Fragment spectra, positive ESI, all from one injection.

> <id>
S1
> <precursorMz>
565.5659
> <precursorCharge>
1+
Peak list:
	281.2953;264 [C18H37N2+]
	282.2792;1000 [C18H36NO+]
	299.3058;476 [C18H39N2O+]
	309.3265;280 [C20H41N2+]
	310.3102;999 [C20H40NO+]
	327.3369;469 [C20H43N2O+]
	565.5667;50 [C36H73N2O2+ (precursor)]
Annotation: [M+H]+ of C36H72N2O2; probably N-[2-(hexadecanoylamino)ethyl]octadecanamide, CCCCCCCCCCCCCCCCCC(=O)NCCNC(=O)CCCCCCCCCCCCCCC or a near isomer. Likely class: Fatty Acyls. Retention time: 1366 s.
Candidates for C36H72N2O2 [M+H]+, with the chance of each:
  N-[2-(hexadecanoylamino)ethyl]octadecanamide, CCCCCCCCCCCCCCCCCC(=O)NCCNC(=O)CCCCCCCCCCCCCCC: 73%
  none of these: 27%

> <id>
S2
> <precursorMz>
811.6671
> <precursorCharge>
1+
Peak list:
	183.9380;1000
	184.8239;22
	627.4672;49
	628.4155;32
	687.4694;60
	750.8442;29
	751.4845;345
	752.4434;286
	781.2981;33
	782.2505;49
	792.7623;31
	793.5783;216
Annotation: Tentative composition C47H92N2O6P+. A better scan would help confirm this. Some main peaks are unassigned, so the spectrum may be mixed. Retention time: 1368 s.

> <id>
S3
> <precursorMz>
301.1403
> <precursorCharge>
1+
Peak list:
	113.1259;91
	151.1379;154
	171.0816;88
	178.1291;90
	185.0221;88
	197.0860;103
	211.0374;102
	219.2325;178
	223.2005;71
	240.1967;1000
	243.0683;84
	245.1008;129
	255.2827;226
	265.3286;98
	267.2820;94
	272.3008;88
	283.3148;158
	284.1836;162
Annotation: Tentative composition C16H22NaO4+. A better scan would help confirm this. Retention time: 1368 s.

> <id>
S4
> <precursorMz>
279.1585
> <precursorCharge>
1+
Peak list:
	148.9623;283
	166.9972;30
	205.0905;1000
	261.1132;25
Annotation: Tentative composition C16H23O4+. Some main peaks are unassigned, so the spectrum may be mixed. Retention time: 1372 s.

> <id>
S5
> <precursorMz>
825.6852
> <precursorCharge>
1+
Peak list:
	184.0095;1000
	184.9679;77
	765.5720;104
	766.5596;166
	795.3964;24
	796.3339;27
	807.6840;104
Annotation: Tentative composition C48H94N2O6P+. A better scan would help confirm this. Some main peaks are unassigned, so the spectrum may be mixed. Retention time: 1373 s.

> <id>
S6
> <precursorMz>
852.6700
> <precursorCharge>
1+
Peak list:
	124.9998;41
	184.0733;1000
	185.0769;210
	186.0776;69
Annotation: Tentatively the lipid PC O-42:5 (C50H92NO7P, [M+H]+). What was isolated is the M+2 isotope of that ion. Retention time: 1375 s.

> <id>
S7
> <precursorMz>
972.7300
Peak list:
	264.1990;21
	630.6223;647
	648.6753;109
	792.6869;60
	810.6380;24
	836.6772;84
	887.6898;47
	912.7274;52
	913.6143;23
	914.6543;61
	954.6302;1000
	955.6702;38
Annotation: Tentative composition C54H102NO13+. Retention time: 1379 s.

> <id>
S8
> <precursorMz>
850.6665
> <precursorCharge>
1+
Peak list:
	183.9647;1000 [C2H3NO7P+]
	564.4301;31
	790.4822;40
	791.5004;133
Annotation: Tentatively the lipid PC 42:3 (C50H94NO8P, [M+H-H2O]+). A better scan would help confirm this. Retention time: 1380 s.

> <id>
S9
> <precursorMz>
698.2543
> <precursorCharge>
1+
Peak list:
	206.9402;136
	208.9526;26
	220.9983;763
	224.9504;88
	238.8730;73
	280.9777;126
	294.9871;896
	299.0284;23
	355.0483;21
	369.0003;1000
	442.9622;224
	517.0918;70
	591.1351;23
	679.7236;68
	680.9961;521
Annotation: Reads as siloxane background ion. A better scan would help confirm this. Retention time: 1383 s.

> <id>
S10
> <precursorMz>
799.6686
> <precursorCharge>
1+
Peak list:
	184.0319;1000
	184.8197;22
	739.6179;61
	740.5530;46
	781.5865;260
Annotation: Ion C46H92N2O6P+, likely [M+H]+ of C46H91N2O6P; structure open. A better scan would help confirm this. Retention time: 1386 s.

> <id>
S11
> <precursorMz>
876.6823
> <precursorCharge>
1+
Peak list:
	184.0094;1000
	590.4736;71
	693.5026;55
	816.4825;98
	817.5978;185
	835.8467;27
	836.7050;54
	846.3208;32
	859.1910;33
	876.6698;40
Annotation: Tentative composition C52H95NO7P+. A better scan would help confirm this. Some main peaks are unassigned, so the spectrum may be mixed. Retention time: 1390 s.

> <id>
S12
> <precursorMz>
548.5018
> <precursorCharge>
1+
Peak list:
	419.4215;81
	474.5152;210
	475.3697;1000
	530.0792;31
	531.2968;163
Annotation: Ion formula C35H66NO3+; adduct and structure open. A better scan would help confirm this. Some main peaks are unassigned, so the spectrum may be mixed. Retention time: 1395 s.

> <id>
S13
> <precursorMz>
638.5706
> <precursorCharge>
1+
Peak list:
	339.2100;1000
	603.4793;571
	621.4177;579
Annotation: Tentative composition C39H76NO5+. Some main peaks are unassigned, so the spectrum may be mixed. Retention time: 1398 s.

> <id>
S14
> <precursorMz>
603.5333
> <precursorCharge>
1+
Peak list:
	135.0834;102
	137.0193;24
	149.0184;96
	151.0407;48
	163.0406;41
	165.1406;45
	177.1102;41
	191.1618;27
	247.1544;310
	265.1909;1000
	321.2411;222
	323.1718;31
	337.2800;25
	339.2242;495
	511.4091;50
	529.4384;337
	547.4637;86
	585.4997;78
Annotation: Ion formula C39H71O4+; adduct and structure open. A better scan would help confirm this. Some main peaks are unassigned, so the spectrum may be mixed. Retention time: 1400 s.

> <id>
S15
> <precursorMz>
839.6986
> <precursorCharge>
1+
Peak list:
	184.0366;1000 [C4H11NO5P+]
	778.7384;59
	779.6108;312
	780.5801;270
	792.5474;49
	809.5700;34
	810.5641;35
	821.6689;304
Annotation: Probably SM 44:3;O2, C49H95N2O6P, as [M+H]+. A better scan would help confirm this. Retention time: 1401 s.

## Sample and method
Organism: Homo sapiens
Instrument: LTQ Velos ETD
Clinical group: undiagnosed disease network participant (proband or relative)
Material: blood plasma
Method: LC-MS/MS lipidomics, positive mode
Title: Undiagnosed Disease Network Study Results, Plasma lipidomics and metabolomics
